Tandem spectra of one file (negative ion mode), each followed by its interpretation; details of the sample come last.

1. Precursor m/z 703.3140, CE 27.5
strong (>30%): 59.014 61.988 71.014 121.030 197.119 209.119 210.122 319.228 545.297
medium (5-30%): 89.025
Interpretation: Small ions: 89.025 C3H5O3-, 71.014 C3H3O2-, 59.014 C2H3O2-. Possible markers: 89.025 (lactate). Formula: undetermined. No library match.

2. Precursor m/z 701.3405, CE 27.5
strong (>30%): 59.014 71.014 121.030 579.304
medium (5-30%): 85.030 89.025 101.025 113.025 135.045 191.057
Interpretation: Ion formula probably C34H53O15-. Estimated probability 0.82.
Assigned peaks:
579.304: C27H47O13- (C7H6O2 lost)
191.057: C7H11O6-
135.045: C8H7O2-
121.030: C7H5O2-
113.025: C5H5O3-
101.025: C4H5O3-
89.025: C3H5O3-
85.030: C4H5O2-
71.014: C3H3O2-
59.014: C2H3O2-

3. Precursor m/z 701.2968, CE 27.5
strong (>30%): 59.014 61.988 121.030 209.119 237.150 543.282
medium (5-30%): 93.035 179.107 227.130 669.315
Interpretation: Ion formula probably C40H45O11-. Estimated probability 0.59.
Assigned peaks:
237.150: C14H21O3-
227.130: C12H19O4-
209.119: C12H17O3-
121.030: C7H5O2-
93.035: C6H5O-
59.014: C2H3O2-

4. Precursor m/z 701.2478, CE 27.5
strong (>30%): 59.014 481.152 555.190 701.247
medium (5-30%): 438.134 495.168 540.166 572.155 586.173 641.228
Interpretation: Neutral losses: C2H4O2 to 641.228, C6H10O4 to 555.190. Small ions: 59.014 C2H3O2-. Formula: undetermined. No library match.

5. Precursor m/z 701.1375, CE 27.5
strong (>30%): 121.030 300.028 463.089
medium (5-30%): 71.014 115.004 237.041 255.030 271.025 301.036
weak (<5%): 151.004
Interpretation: Formula candidates: C32H29O18- (score 0.52, explains 100%). Top candidate: [M-H]- of C32H30O18. If C32H29O18-: main product ions: 463.089 C21H19O12-, 301.036 C15H9O7-, 237.041 C11H9O6-, 121.030 C7H5O2-, 115.004 C4H3O4-, 71.014 C3H3O2-. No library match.

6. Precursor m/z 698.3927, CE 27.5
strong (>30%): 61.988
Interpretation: Formula candidates: C39H56NO10- (score 0.13, explains 92%). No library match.

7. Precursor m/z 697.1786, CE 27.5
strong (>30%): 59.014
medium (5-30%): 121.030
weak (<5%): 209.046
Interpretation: Small ions: 59.014 C2H3O2-. Formula candidates: C22H37N2O23- (score 0.43, explains 94%). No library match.

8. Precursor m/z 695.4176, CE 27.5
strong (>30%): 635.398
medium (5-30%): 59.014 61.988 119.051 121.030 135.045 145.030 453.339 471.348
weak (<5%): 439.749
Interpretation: Neutral losses: C2H4O2 to 635.398. Small ions: 59.014 C2H3O2-. Formula candidates: C42H55N4O5- (score 0.10, explains 75%). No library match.

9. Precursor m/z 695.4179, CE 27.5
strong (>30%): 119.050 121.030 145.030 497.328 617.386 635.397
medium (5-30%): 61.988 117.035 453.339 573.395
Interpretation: Neutral losses: C2H4O2 to 635.397. Formula candidates: C41H59O9- (score 0.30, explains 91%). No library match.

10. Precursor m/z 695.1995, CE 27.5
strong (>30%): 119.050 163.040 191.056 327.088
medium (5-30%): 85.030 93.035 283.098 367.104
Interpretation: Small ions: 93.035 C6H5O-, 85.030 C4H5O2-. Formula candidates: C35H35O15- (score 0.26, explains 100%). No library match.

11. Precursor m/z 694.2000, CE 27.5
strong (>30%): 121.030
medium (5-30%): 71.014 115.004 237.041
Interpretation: Formula candidates: C31H36NO17- (score 0.62, explains 100%). Top candidate: [M-H]- of C31H37NO17. If C31H36NO17-: fragments: 237.041 C11H9O6-, 121.030 C7H5O2-, 115.004 C4H3O4-, 71.014 C3H3O2-. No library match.

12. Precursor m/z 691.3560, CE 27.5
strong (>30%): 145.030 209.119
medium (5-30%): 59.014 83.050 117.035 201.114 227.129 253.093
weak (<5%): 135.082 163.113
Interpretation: Ion formula probably C33H55O15-. Estimated probability 0.51.
Assigned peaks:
253.093: C9H17O8-
227.129: C12H19O4-
209.119: C12H17O3-
201.114: C10H17O4-
163.113: C11H15O-
145.030: C9H5O2-
135.082: C9H11O-
117.035: C8H5O-
83.050: C5H7O-
59.014: C2H3O2-

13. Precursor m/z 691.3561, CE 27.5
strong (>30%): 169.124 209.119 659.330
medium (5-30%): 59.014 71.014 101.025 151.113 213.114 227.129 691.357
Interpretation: A weak lead: MGDG 24:3;O5, C33H56O15, [M-H]-. Estimated probability 0.55.
Assigned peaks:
691.357: precursor
659.330: C32H51O14- (CH4O lost)
227.129: C12H19O4-
213.114: C11H17O4-
209.119: C12H17O3-
169.124: C10H17O2-
151.113: C10H15O-
101.025: C4H5O3-
71.014: C3H3O2-
59.014: C2H3O2-

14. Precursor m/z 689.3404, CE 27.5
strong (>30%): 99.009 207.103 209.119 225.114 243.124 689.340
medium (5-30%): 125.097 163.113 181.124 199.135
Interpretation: A weak lead: MGDG 24:4;O5, C33H54O15, [M-H]-. Estimated probability 0.75.
Assigned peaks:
689.340: precursor
243.124: C12H19O5-
225.114: C12H17O4-
209.119: C12H17O3-
207.103: C12H15O3-
199.135: C11H19O3-
181.124: C11H17O2-
163.113: C11H15O-
125.097: C8H13O-
99.009: C4H3O3-

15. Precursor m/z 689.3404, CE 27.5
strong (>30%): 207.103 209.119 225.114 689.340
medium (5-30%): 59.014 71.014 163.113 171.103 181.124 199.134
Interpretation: A weak lead: MGDG 24:4;O5, C33H54O15, [M-H]-. Estimated probability 0.73.
Assigned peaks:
689.340: precursor
225.114: C12H17O4-
209.119: C12H17O3-
207.103: C12H15O3-
199.134: C11H19O3-
181.124: C11H17O2-
171.103: C9H15O3-
163.113: C11H15O-
71.014: C3H3O2-
59.014: C2H3O2-

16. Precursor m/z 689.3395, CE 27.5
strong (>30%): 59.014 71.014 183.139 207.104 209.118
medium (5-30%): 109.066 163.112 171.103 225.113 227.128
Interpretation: Small ions: 171.103 C9H15O3-, 109.066 C7H9O-, 71.014 C3H3O2-, 59.014 C2H3O2-. Formula: undetermined. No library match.

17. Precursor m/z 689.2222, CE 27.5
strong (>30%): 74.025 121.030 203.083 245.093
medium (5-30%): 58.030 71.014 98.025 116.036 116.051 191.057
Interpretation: Small ions: 116.051 C8H6N-, 116.036 C4H6NO3-, 98.025 C4H4NO2-, 74.025 C2H4NO2-, 71.014 C3H3O2-, 58.030 C2H4NO-. Possible markers: 74.025 (glycinate). Formula: undetermined. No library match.

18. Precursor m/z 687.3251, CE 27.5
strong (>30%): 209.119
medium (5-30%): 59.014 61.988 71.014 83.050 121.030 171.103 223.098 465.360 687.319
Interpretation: Ion formula probably C33H51O15-. Estimated probability 0.81.
Assigned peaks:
687.319: precursor
223.098: C12H15O4-
209.119: C12H17O3-
171.103: C9H15O3-
121.030: C7H5O2-
83.050: C5H7O-
71.014: C3H3O2-
59.014: C2H3O2-

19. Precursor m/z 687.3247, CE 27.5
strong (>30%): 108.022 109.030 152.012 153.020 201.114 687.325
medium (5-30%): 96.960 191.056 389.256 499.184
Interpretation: Small ions: 109.030 C6H5O2-. Formula candidates: C33H51O15- (score 0.43, explains 96%). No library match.

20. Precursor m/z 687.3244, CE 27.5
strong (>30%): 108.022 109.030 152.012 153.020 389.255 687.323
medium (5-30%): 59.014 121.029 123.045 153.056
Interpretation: Formula candidates: C33H51O15- (score 0.53, explains 100%). If C33H51O15-: fragment formulas: 389.255 C20H37O7-, 153.056 C8H9O3-, 153.020 C7H5O4-, 123.045 C7H7O2-, 121.029 C7H5O2-, 109.030 C6H5O2-, 59.014 C2H3O2-. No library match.

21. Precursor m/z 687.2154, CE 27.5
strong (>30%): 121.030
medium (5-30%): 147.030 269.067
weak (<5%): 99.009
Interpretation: Ion formula probably C30H39O18-. Estimated probability 0.78.
Assigned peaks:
269.067: C12H13O7-
147.030: C5H7O5-
121.030: C7H5O2-
99.009: C4H3O3-

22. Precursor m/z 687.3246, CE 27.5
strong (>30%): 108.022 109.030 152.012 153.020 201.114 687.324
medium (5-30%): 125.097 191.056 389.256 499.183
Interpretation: Small ions: 125.097 C8H13O-, 109.030 C6H5O2-. Formula candidates: C33H51O15- (score 0.41, explains 98%). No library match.

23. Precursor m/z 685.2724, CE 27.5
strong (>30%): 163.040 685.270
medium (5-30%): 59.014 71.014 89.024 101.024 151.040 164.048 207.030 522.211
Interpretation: Formula candidates: C32H45O16- (score 0.66, explains 97%); C43H42O6P- (score 0.10, explains 97%). Top candidate: [M-H]- of C32H46O16. If C32H45O16-: assigned ions: 207.030 C10H7O5-, 163.040 C9H7O3-, 151.040 C8H7O3-, 101.024 C4H5O3-, 89.024 C3H5O3-, 71.014 C3H3O2-, 59.014 C2H3O2-. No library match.

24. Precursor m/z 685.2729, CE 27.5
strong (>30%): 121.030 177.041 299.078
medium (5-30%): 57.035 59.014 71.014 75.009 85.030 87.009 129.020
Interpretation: Small ions: 129.020 C5H5O4-, 87.009 C3H3O3-, 85.030 C4H5O2-, 75.009 C2H3O3-, 71.014 C3H3O2-, 59.014 C2H3O2-, 57.035 C3H5O-. Formula candidates: C32H45O16- (score 0.38, explains 100%). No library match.

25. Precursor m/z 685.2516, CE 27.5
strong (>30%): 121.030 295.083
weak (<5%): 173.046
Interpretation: Formula candidates: C35H41O14- (score 0.24, explains 100%). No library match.

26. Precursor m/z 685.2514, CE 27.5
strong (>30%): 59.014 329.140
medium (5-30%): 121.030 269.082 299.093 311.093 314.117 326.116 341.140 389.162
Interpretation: Small ions: 59.014 C2H3O2-. Formula candidates: C35H41O14- (score 0.28, explains 100%). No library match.

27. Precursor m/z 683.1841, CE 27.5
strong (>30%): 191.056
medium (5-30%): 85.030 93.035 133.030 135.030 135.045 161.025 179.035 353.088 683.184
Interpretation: C30H35O18-; most likely C30H36O18 as [M-H]-. No structure assigned. Estimated probability 0.85.
Assigned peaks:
683.184: precursor
353.088: C16H17O9-
191.056: C7H11O6-
179.035: C9H7O4-
161.025: C9H5O3-
135.045: C8H7O2-
135.030: C4H7O5-
133.030: C8H5O2-
93.035: C6H5O-
85.030: C4H5O2-

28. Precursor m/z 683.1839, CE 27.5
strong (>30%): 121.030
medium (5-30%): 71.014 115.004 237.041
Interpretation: Ion formula probably C30H35O18-. Estimated probability 0.79.
Assigned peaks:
237.041: C11H9O6-
121.030: C7H5O2-
115.004: C4H3O4-
71.014: C3H3O2-

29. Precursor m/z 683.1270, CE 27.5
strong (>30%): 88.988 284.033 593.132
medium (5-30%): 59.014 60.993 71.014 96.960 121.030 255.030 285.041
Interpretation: Formula candidates: C20H31N2O24- (score 0.58, explains 94%). If C20H31N2O24-: fragment formulas: 593.132 C18H29N2O20-, 285.041 C15H9O6-, 121.030 C7H5O2-, 88.988 C2HO4-, 71.014 C3H3O2-, 60.993 CHO3-, 59.014 C2H3O2-. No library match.

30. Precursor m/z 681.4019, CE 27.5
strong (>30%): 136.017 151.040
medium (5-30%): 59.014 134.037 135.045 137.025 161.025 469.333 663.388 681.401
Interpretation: Small ions: 59.014 C2H3O2-. Formula candidates: C41H53N4O5- (score 0.21, explains 86%). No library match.

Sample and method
Species named by the depositors: Prunus persica
MS platform: Q Exactive
Project: Reference metabolome of Prunus persica, several tissues, redundant spectra removed
